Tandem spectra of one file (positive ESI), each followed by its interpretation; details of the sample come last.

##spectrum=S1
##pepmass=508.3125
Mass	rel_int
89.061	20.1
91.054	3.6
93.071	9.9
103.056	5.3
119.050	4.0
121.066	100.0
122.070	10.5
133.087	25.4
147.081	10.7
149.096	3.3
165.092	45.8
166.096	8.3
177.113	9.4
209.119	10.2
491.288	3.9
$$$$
Likely OCCOCCOCCOCCOCCOCCOCCOCCOCCOc1ccccc1 (C24H42O10, [M+NH4]+). Class: Phenol ethers. RT = 267 s.
Chance of each structure for C24H42O10 [M+NH4]+: OCCOCCOCCOCCOCCOCCOCCOCCOCCOc1ccccc1 0.75; not listed 0.25
Fragment ions: 209.119: C12H17O3+ from *CCOCCOCCOc1ccccc1; 177.113: C8H17O4+ from *CCOCCOCCOCCO; 165.092: C10H13O2+ from *CCOCCOc1ccccc1; 147.081: C10H11O+; 121.066: C8H9O+ from *CCOc1ccccc1; 103.056: C8H7+; 93.071: C7H9+; 89.061: C4H9O2+ from *CCOCCO

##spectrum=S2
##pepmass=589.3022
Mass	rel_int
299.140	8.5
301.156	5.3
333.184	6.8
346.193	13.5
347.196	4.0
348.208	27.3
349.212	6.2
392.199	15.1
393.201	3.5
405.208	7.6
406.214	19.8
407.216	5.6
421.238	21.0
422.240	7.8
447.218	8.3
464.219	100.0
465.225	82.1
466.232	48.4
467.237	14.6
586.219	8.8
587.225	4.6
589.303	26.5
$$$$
Likely formula C33H40N4O6 ([M+H]+, ion C33H41N4O6+). Class: Tetrapyrroles and derivatives. RT = 277 s.
Chance of each structure for C33H40N4O6 [M+H]+: CC=C1C(=CC2=NC(=Cc3[nH]c(CC4NC(=O)C(CC)=C4C)c(C)c3CCC(=O)O)C(CCC(=O)O)=C2C)NC(=O)C1C (in silico) 0.13; not listed 0.87
Fragment ions: 589.303: precursor; 465.225: C30H29N2O3+; 464.219: C26H30N3O5+; 447.218: C28H31O5+; 406.214: C24H28N3O3+; 392.199: C23H26N3O3+; 348.208: C22H26N3O+; 346.193: C22H24N3O+

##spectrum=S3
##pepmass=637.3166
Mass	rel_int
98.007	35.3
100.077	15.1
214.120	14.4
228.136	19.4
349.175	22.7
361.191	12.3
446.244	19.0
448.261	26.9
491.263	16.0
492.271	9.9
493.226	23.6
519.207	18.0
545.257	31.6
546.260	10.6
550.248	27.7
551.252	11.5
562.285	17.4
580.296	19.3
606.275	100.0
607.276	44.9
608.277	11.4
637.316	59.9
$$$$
Likely CNC(=O)NC(CCN1CCOCC1)C(=O)NC(CCC(Cc1ccccc1)NC(=O)OCc1cncs1)Cc1ccccc1 (C33H44N6O5S, [M+H]+). RT = 266 s.
Chance of each structure for C33H44N6O5S [M+H]+: CNC(=O)NC(CCN1CCOCC1)C(=O)NC(CCC(Cc1ccccc1)NC(=O)OCc1cncs1)Cc1ccccc1 0.79; not listed 0.21
Fragment ions: 637.316: precursor; 607.276: C31H39N6O5S+; 606.275: C32H40N5O5S+; 580.296: C31H42N5O4S+; 562.285: C31H40N5O3S+; 550.248: C29H36N5O4S+; 519.207: C28H31N4O4S+; 491.263: C27H35N6OS+; 228.136: C10H18N3O3+ from *C(=O)C(CCN1CCOCC1)NC(=O)NC; 214.120: C9H16N3O3+; 100.077: C5H10NO+ methylene-morpholinium; 98.007: C4H4NS+ from *Cc1cncs1

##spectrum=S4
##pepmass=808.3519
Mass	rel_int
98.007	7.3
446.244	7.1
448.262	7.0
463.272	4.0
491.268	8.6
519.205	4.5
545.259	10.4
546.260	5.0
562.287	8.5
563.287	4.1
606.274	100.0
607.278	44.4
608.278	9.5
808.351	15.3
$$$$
Likely formula C40H53N7O7S2 ([M+H]+, ion C40H54N7O7S2+). RT = 272 s.
Chance of each structure for C40H53N7O7S2 [M+H]+: CN(Cc1csc(C(C)(C)OO)n1)C(=O)NC(CCN1CCOCC1)C(=O)NC(CCC(Cc1ccccc1)NC(=O)OCc1cncs1)Cc1ccccc1 (in silico) 0.08; CN(Cc1csc(C(C)(O)CO)n1)C(=O)NC(CCN1CCOCC1)C(=O)NC(CCC(Cc1ccccc1)NC(=O)OCc1cncs1)Cc1ccccc1 (in silico) 0.07; not listed 0.85
Fragment ions: 808.351: precursor; 98.007: C4H4NS+

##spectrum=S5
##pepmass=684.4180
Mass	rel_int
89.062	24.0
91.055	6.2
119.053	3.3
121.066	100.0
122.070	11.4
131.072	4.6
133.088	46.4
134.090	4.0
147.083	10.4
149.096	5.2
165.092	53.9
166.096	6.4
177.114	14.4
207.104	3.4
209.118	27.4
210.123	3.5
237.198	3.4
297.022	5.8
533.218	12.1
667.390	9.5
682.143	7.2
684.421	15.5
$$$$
Tentatively OCCOCCOCCOCCOCCOCCOCCOCCOCCOCCOCCOCCOCCOc1ccccc1 (C32H58O14, [M+NH4]+). Class: Phenol ethers. RT = 279 s.
Chance of each structure for C32H58O14 [M+NH4]+: OCCOCCOCCOCCOCCOCCOCCOCCOCCOCCOCCOCCOCCOc1ccccc1 0.57; not listed 0.43
Fragment ions: 684.421: precursor; 667.390: C32H59O14+; 209.118: C12H17O3+; 177.114: C8H17O4+; 165.092: C10H13O2+; 149.096: C10H13O+; 147.083: C10H11O+; 131.072: C6H11O3+; 121.066: C8H9O+; 91.055: C7H7+; 89.062: C4H9O2+

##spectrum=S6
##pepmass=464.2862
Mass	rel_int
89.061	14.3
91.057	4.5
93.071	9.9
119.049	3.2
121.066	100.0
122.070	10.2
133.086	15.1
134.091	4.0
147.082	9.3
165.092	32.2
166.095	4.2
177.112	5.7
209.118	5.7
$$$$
Tentatively OCCOCCOCCOCCOCCOCCOCCOCCOc1ccccc1 (C22H38O9, [M+NH4]+). RT = 263 s.
Chance of each structure for C22H38O9 [M+NH4]+: OCCOCCOCCOCCOCCOCCOCCOCCOc1ccccc1 0.66; not listed 0.34
Fragment ions: 209.118: C12H17O3+; 177.112: C8H17O4+; 165.092: C10H13O2+; 147.082: C10H11O+; 121.066: C8H9O+; 93.071: C7H9+; 89.061: C4H9O2+

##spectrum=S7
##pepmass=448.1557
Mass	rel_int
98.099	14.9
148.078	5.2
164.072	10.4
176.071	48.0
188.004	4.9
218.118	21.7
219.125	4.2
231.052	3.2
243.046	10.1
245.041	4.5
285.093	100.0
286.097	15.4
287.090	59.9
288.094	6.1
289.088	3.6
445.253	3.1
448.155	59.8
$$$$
Likely Aripiprazole, O=C1CCc2ccc(OCCCCN3CCN(c4cccc(Cl)c4Cl)CC3)cc2N1 (C23H27Cl2N3O2, [M+H]+). Class: Diazinanes. RT = 278 s.
Chance of each structure for C23H27Cl2N3O2 [M+H]+: Aripiprazole, O=C1CCc2ccc(OCCCCN3CCN(c4cccc(Cl)c4Cl)CC3)cc2N1 0.88; not listed 0.12
Fragment ions: 448.155: precursor; 285.093: C14H19Cl2N2+ from *CCCCN1CCN(c2cccc(Cl)c2Cl)CC1; 218.118: C13H16NO2+ from *CCCCOc1ccc2c(c1)NC(=O)CC2; 176.071: C10H10NO2+ from *COc1ccc2c(c1)NC(=O)CC2; 164.072: C9H10NO2+ from *Oc1ccc2c(c1)NC(=O)CC2

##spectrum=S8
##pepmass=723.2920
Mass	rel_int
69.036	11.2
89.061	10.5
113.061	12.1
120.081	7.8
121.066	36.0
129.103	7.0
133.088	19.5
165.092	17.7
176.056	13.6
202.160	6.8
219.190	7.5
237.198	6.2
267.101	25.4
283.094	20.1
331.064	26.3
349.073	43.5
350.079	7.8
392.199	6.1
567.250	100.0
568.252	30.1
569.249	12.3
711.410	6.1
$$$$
Small ions: 89.061 C4H9O2+. RT = 281 s

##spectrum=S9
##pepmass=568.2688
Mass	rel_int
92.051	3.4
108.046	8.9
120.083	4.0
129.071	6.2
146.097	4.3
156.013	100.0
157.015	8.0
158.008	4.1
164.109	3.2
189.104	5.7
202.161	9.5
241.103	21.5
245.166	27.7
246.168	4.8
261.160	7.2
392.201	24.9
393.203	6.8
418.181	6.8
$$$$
Likely formula C27H41N3O8S ([M+H]+, ion C27H42N3O8S+). Class: Benzene and substituted derivatives. RT = 263 s.
Fragment ions: 392.201: C20H30N3O3S+; 261.160: C15H21N2O2+; 245.166: C15H21N2O+; 202.161: C14H20N+; 189.104: C11H13N2O+; 156.013: C6H6NO2S+; 146.097: C10H12N+; 129.071: C10H9+; 120.083: C8H10N+; 108.046: C6H6NO+

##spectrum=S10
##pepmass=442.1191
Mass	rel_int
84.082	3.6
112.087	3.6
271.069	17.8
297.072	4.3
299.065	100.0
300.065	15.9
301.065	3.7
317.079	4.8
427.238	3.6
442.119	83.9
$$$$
Likely Dolutegravir, CC1CCOC2Cn3cc(C(=O)NCc4ccc(F)cc4F)c(=O)c(O)c3C(=O)N12 (C20H19F2N3O5, [M+Na]+). Class: Pyridines and derivatives. RT = 278 s.
Chance of each structure for C20H19F2N3O5 [M+Na]+: Dolutegravir, CC1CCOC2Cn3cc(C(=O)NCc4ccc(F)cc4F)c(=O)c(O)c3C(=O)N12 0.87; not listed 0.13

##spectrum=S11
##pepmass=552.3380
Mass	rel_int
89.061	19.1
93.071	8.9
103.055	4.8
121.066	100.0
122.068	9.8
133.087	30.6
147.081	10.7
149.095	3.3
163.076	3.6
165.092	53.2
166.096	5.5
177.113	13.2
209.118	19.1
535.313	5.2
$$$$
Likely OCCOCCOCCOCCOCCOCCOCCOCCOCCOCCOc1ccccc1 (C26H46O11, [M+NH4]+). RT = 269 s.
Chance of each structure for C26H46O11 [M+NH4]+: OCCOCCOCCOCCOCCOCCOCCOCCOCCOCCOc1ccccc1 0.73; not listed 0.27
Fragment ions: 535.313: C26H47O11+; 209.118: C12H17O3+ from *CCOCCOCCOc1ccccc1; 177.113: C8H17O4+ from *CCOCCOCCOCCO; 165.092: C10H13O2+ from *CCOCCOc1ccccc1; 147.081: C10H11O+; 121.066: C8H9O+ from *CCOc1ccccc1; 103.055: C8H7+; 93.071: C7H9+; 89.061: C4H9O2+ from *CCOCCO

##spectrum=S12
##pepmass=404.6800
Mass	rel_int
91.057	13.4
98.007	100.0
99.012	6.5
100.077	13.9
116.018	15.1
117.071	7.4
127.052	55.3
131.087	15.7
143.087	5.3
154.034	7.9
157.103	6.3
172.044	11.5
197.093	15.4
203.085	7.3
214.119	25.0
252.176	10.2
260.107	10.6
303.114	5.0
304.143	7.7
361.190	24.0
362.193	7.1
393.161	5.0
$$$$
Small ions: 157.103 C12H13+, 143.087 C11H11+, 131.087 C10H11+, 117.071 C9H9+. RT = 271 s

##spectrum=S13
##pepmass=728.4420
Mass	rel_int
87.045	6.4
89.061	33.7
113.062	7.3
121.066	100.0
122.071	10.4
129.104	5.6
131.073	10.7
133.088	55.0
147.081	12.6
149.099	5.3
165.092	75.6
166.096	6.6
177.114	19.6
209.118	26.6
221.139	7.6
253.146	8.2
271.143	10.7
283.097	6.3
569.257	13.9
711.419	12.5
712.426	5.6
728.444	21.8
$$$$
Tentatively OCCOCCOCCOCCOCCOCCOCCOCCOCCOCCOCCOCCOCCOCCOc1ccccc1 (C34H62O15, [M+NH4]+). RT = 281 s.
Chance of each structure for C34H62O15 [M+NH4]+: OCCOCCOCCOCCOCCOCCOCCOCCOCCOCCOCCOCCOCCOCCOc1ccccc1 0.66; not listed 0.34
Fragment ions: 728.444: precursor; 711.419: C34H63O15+; 283.097: C17H15O4+; 253.146: C14H21O4+; 221.139: C10H21O5+; 209.118: C12H17O3+; 177.114: C8H17O4+; 165.092: C10H13O2+; 149.099: C10H13O+; 147.081: C10H11O+; 131.073: C6H11O3+; 121.066: C8H9O+; 113.062: C6H9O2+; 89.061: C4H9O2+; 87.045: C4H7O2+

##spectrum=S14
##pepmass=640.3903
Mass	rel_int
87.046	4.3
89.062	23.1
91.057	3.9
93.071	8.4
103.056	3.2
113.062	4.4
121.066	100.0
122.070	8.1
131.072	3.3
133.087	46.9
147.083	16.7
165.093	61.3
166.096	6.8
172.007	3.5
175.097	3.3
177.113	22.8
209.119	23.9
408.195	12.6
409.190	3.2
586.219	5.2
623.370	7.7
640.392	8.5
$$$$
Likely OCCOCCOCCOCCOCCOCCOCCOCCOCCOCCOCCOCCOc1ccccc1 (C30H54O13, [M+NH4]+). RT = 276 s.
Chance of each structure for C30H54O13 [M+NH4]+: OCCOCCOCCOCCOCCOCCOCCOCCOCCOCCOCCOCCOc1ccccc1 0.73; not listed 0.27
Fragment ions: 640.392: precursor; 623.370: C30H55O13+; 209.119: C12H17O3+ from *CCOCCOCCOc1ccccc1; 177.113: C8H17O4+ from *CCOCCOCCOCCO; 165.093: C10H13O2+ from *CCOCCOc1ccccc1; 147.083: C10H11O+; 121.066: C8H9O+ from *CCOc1ccccc1; 113.062: C6H9O2+; 93.071: C7H9+; 89.062: C4H9O2+ from *CCOCCO; 87.046: C4H7O2+

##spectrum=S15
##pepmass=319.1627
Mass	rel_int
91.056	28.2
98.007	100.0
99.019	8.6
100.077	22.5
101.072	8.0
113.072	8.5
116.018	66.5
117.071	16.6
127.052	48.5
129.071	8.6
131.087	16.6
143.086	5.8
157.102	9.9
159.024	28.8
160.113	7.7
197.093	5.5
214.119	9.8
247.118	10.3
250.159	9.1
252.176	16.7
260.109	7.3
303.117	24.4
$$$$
Small ions: 131.087 C10H11+, 117.071 C9H9+, 113.072 C5H9N2O+, 101.072 C4H9N2O+. RT = 264 s

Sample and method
Organism or sample type: Homo sapiens
Instrument: maXis
Preparation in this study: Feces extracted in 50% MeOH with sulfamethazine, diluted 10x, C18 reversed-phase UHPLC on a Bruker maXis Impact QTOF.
Run details: treatment: with buffer; extract: 50% methanol; material: feces; clinical group: HIV infection with opioid and methamphetamine addiction; method: C18 RP-UHPLC, Bruker maXis Impact
Data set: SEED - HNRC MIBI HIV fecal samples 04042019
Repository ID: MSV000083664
